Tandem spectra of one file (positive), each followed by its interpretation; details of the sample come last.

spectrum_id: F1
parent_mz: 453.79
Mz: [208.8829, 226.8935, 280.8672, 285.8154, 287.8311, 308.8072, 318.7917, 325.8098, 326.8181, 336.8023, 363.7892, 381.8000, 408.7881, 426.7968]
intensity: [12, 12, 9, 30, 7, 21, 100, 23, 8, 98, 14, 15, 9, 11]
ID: Likely inorganic or metal-containing ion. (p = 0.80). RT = 11.6 min

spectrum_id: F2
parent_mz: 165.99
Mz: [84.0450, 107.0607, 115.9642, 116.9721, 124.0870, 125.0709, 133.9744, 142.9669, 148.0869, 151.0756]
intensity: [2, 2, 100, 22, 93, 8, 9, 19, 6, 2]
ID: No confident match or formula. RT = 11.5 min

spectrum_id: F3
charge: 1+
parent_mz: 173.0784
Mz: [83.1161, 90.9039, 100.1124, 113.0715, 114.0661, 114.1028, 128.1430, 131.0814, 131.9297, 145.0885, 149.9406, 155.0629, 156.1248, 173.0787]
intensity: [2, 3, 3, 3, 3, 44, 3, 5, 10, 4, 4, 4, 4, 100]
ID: By mass alone: 131.0814 C5H11N2O2+, 114.0661 C4H8N3O+, 113.0715 C5H9N2O+. RT = 11.6 min

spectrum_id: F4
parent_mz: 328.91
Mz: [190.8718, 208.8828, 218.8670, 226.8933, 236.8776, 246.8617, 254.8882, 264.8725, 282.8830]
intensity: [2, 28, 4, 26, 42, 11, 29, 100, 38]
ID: Likely inorganic or metal-containing ion. (p = 0.80). RT = 11.7 min

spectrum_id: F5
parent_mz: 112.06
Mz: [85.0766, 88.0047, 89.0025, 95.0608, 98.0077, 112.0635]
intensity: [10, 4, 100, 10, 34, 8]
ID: No annotation. RT = 11.4 min

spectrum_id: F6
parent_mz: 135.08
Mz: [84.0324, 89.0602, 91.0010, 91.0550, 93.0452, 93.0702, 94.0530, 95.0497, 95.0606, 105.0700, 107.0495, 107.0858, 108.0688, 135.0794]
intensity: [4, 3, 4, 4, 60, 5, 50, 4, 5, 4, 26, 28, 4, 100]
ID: By mass alone: 107.0858 C8H11+, 107.0495 C7H7O+, 105.0700 C8H9+, 95.0606 C5H7N2+, 95.0497 C6H7O+, 93.0702 C7H9+, 93.0452 C5H5N2+, 91.0550 C7H7+. RT = 11.4 min

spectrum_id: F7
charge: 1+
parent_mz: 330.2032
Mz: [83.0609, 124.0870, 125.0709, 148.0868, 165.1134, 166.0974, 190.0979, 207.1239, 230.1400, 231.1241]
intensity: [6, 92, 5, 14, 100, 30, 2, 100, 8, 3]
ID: By mass alone: 166.0974 C8H12N3O+, 124.0870 C6H10N3+, 83.0609 C4H7N2+. RT = 11.6 min

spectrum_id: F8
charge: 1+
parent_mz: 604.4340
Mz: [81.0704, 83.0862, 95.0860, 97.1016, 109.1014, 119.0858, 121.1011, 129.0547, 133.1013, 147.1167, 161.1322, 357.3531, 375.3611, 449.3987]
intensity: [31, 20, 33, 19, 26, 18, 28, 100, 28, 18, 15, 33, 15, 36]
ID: By mass alone: 161.1322 C12H17+, 147.1167 C11H15+, 133.1013 C10H13+, 121.1011 C9H13+, 119.0858 C9H11+, 109.1014 C8H13+, 97.1016 C7H13+, 95.0860 C7H11+, 83.0862 C6H11+, 81.0704 C6H9+. RT = 11.6 min

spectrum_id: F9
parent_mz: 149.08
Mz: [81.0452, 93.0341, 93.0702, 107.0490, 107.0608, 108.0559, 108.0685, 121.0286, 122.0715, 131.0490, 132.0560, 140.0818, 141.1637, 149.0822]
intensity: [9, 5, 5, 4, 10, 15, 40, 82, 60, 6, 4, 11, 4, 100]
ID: By mass alone: 81.0452 C4H5N2+. RT = 11.5 min

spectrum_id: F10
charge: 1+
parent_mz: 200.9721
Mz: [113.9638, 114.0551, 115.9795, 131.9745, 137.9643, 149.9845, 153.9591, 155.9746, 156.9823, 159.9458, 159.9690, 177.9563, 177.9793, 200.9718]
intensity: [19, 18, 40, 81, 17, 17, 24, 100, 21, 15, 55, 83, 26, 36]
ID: Likely inorganic or metal-containing ion. (p = 0.80). RT = 11.7 min

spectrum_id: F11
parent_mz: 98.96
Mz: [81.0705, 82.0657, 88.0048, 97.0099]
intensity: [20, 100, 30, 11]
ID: Not annotated. RT = 11.6 min

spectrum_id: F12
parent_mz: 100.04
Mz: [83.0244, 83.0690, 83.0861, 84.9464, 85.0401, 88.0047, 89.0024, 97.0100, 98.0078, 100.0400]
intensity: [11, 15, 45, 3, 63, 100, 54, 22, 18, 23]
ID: No annotation. RT = 11.5 min

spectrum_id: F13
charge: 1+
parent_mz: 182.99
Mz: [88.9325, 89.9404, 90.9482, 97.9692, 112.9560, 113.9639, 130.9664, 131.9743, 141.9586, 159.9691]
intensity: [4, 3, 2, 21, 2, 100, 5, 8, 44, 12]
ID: Likely inorganic or metal-containing ion. (p = 0.80). RT = 11.7 min

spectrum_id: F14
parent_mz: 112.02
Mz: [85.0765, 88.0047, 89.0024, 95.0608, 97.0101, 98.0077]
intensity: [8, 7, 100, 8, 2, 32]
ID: No annotation. RT = 11.4 min

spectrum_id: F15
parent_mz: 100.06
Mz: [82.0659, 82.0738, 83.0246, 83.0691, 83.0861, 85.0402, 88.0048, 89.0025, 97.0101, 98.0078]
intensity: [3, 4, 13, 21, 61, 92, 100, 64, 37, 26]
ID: Unassigned. RT = 11.4 min

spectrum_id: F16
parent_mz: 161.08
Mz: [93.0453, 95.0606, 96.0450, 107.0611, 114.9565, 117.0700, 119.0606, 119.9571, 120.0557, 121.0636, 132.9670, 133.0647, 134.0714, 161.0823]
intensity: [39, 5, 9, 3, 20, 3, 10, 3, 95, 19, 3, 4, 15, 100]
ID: By mass alone: 96.0450 C5H6NO+, 93.0453 C5H5N2+. RT = 11.5 min

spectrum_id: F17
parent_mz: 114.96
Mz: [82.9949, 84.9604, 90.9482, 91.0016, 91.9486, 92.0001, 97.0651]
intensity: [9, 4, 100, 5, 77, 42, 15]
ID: Likely inorganic or metal-containing ion. (p = 0.80). RT = 11.7 min

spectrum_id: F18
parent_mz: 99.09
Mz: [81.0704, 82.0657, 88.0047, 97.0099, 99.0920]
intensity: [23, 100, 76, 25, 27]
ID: No confident match or formula. RT = 11.5 min

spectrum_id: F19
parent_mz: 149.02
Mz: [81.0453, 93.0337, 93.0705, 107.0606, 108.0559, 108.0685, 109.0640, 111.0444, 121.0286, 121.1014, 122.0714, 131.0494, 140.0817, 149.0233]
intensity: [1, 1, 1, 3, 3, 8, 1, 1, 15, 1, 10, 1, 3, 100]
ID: By mass alone: 93.0337 C6H5O+. RT = 11.4 min

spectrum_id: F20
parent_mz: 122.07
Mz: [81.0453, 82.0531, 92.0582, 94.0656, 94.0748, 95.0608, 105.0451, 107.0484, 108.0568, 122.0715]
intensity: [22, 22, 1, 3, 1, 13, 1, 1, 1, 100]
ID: By mass alone: 105.0451 C6H5N2+, 95.0608 C5H7N2+, 94.0656 C6H8N+, 81.0453 C4H5N2+. RT = 11.6 min

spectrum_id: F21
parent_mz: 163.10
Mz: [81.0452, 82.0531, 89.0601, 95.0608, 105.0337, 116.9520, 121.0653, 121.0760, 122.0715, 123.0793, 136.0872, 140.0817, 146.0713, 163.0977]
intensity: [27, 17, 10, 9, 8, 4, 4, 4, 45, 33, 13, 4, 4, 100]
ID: By mass alone: 136.0872 C7H10N3+, 122.0715 C6H8N3+, 121.0653 C8H9O+, 95.0608 C5H7N2+, 81.0452 C4H5N2+. RT = 11.6 min

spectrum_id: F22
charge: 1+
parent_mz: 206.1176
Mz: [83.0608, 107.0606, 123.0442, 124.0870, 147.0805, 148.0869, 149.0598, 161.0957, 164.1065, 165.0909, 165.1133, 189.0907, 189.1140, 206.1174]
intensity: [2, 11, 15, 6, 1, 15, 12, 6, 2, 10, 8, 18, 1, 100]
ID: By mass alone: 148.0869 C8H10N3+, 123.0442 C7H7O2+, 83.0608 C4H7N2+. RT = 11.6 min

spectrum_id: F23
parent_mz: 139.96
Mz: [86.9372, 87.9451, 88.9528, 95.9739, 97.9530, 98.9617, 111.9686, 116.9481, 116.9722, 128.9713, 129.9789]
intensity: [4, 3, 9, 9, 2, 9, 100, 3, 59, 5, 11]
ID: Likely inorganic or metal-containing ion. (p = 0.80). RT = 11.7 min

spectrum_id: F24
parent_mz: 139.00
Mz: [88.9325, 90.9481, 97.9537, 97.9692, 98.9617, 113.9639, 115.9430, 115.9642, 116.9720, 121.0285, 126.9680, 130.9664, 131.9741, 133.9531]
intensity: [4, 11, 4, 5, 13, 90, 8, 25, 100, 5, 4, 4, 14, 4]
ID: Likely inorganic or metal-containing ion. (p = 0.80). RT = 11.7 min

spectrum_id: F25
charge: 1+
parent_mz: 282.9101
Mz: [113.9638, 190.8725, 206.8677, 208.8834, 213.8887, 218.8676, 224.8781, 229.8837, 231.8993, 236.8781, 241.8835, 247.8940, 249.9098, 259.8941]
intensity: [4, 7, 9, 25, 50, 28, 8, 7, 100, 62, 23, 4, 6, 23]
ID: Likely inorganic or metal-containing ion. (p = 0.80). RT = 11.7 min

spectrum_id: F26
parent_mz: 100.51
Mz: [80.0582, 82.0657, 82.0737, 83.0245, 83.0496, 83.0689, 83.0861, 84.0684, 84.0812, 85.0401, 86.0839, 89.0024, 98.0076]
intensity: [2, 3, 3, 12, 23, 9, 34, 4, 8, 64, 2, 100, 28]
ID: Unassigned. RT = 11.4 min

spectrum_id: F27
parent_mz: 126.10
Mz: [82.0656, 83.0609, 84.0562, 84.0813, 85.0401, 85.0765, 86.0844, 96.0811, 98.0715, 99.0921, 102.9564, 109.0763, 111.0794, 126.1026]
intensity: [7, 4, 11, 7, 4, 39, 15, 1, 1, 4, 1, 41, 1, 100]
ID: No confident match or formula. RT = 11.4 min

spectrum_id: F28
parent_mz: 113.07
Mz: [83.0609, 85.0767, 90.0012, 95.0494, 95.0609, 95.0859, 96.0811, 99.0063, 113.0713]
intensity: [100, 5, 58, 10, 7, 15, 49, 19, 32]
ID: By mass alone: 95.0609 C5H7N2+, 83.0609 C4H7N2+. RT = 11.5 min

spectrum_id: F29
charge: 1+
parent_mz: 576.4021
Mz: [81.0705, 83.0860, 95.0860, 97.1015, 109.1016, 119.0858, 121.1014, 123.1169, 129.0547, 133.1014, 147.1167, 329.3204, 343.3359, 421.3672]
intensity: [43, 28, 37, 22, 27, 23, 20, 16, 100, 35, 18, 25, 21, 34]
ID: By mass alone: 147.1167 C11H15+, 133.1014 C10H13+, 123.1169 C9H15+, 121.1014 C9H13+, 119.0858 C9H11+, 109.1016 C8H13+, 97.1015 C7H13+, 95.0860 C7H11+, 83.0860 C6H11+, 81.0705 C6H9+. RT = 11.6 min

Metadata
Source: Streptomyces albus
MS platform: Q Exactive
Preparation in this study: Grown on ISP2 agar for 6 days; extracted with butanol or methanol; analysed on a Q Exactive.
Run details: time: 6 days; medium: ISP2 agar; extract: methanol; strain: ATCC 21838
Dataset: Streptomyces albus ATCC 21838
